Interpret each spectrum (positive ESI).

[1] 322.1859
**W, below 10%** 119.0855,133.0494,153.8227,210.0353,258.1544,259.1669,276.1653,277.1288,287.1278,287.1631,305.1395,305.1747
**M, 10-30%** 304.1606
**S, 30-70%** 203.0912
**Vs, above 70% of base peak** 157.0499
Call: Ion C14H28NO7+, likely [M+NH4]+ of C14H24O7; structure open. Confidence 0.89. RT = 412 s.
Peak assignments: 203.0912 = C9H15O5+; 157.0499 = C7H9O4+

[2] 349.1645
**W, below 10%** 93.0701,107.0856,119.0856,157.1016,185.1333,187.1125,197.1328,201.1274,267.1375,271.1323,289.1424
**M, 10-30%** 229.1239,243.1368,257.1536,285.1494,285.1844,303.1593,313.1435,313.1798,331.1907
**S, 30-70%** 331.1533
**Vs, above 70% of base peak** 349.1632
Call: Ion C19H25O6+, likely [M+H]+ of C19H24O6; structure open. Confidence 0.85. RT = 413 s.
Peak assignments: 349.1632 = precursor; 331.1533 = C19H23O5+; 313.1435 = C19H21O4+; 303.1593 = C18H23O4+; 285.1494 = C18H21O3+; 271.1323 = C17H19O3+; 267.1375 = C18H19O2+; 257.1536 = C17H21O2+; 201.1274 = C14H17O+; 197.1328 = C15H17+; 187.1125 = C13H15O+; 185.1333 = C14H17+; 157.1016 = C12H13+; 119.0856 = C9H11+; 107.0856 = C8H11+; 93.0701 = C7H9+

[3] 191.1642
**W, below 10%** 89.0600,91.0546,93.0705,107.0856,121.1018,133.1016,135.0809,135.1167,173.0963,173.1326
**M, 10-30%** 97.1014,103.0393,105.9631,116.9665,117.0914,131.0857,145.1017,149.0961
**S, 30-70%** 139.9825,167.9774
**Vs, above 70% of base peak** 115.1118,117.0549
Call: Ion C10H23O3+, likely [M+H]+ of C10H22O3; structure open. Some main peaks are unassigned, so the spectrum may be mixed. RT = 414 s

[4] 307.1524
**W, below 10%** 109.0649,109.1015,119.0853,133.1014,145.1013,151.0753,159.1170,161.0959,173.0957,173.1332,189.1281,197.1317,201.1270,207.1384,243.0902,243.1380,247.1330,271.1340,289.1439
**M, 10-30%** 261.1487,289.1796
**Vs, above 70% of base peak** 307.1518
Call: By mass alone: 159.1170 C12H15+, 145.1013 C11H13+, 133.1014 C10H13+, 119.0853 C9H11+, 109.1015 C8H13+, 109.0649 C7H9O+. Formula: undetermined. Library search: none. RT = 417 s

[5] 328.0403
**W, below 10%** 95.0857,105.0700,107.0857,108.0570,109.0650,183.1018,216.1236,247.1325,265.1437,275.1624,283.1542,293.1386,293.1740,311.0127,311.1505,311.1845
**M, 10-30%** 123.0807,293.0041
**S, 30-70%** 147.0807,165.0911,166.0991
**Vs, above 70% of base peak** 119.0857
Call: Mass differences fit H2O + NH3 to 293.0041. By mass alone: 123.0807 C8H11O+, 119.0857 C9H11+. Candidate ion formulas, none certain: C14H15ClNO4S+ (score 0.13, explains 75%). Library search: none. RT = 417 s

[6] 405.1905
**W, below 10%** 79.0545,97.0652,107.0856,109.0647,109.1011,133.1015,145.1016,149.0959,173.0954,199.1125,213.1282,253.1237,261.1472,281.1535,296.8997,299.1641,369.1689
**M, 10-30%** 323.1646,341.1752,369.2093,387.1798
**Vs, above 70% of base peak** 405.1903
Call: Ion C22H29O7+, likely [M+H]+ of C22H28O7; structure open. Confidence 0.83. RT = 417 s.
Peak assignments: 405.1903 = precursor; 387.1798 = C22H27O6+; 369.1689 = C22H25O5+; 341.1752 = C21H25O4+; 323.1646 = C21H23O3+; 299.1641 = C19H23O3+; 281.1535 = C19H21O2+; 253.1237 = C17H17O2+; 213.1282 = C15H17O+; 199.1125 = C14H15O+; 173.0954 = C12H13O+; 149.0959 = C10H13O+; 145.1016 = C11H13+; 133.1015 = C10H13+; 109.1011 = C8H13+; 109.0647 = C7H9O+; 107.0856 = C8H11+; 97.0652 = C6H9O+; 79.0545 = C6H7+

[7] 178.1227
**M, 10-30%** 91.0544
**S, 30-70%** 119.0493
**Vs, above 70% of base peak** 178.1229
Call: The ion is C11H16NO+. Confidence 1.00. RT = 419 s.
Peak assignments: 178.1229 = precursor; 119.0493 = C8H7O+; 91.0544 = C7H7+

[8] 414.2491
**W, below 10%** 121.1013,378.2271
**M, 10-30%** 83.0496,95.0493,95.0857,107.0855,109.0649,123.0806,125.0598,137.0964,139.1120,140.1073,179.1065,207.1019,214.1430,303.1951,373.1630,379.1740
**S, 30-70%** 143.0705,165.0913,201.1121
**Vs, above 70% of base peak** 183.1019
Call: Ion C21H36NO7+, likely [M+H]+ of C21H35NO7; structure open. Confidence 0.89. RT = 420 s.
Peak assignments: 378.2271 = C21H32NO5+; 303.1951 = C19H27O3+; 207.1019 = C12H15O3+; 201.1121 = C10H17O4+; 183.1019 = C10H15O3+; 179.1065 = C11H15O2+; 165.0913 = C10H13O2+; 143.0705 = C7H11O3+; 140.1073 = C8H14NO+; 139.1120 = C9H15O+; 137.0964 = C9H13O+; 125.0598 = C7H9O2+; 123.0806 = C8H11O+; 121.1013 = C9H13+; 109.0649 = C7H9O+; 107.0855 = C8H11+; 95.0857 = C7H11+; 95.0493 = C6H7O+; 83.0496 = C5H7O+

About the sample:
Source given for the study: environmental samples
Acquired on: Q-Exactive
Preparation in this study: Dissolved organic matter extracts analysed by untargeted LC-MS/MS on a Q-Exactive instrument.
Method: Q-Exactive LC-MS/MS
Material: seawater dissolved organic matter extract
Dataset: DOM Scripps Pier - 02162016
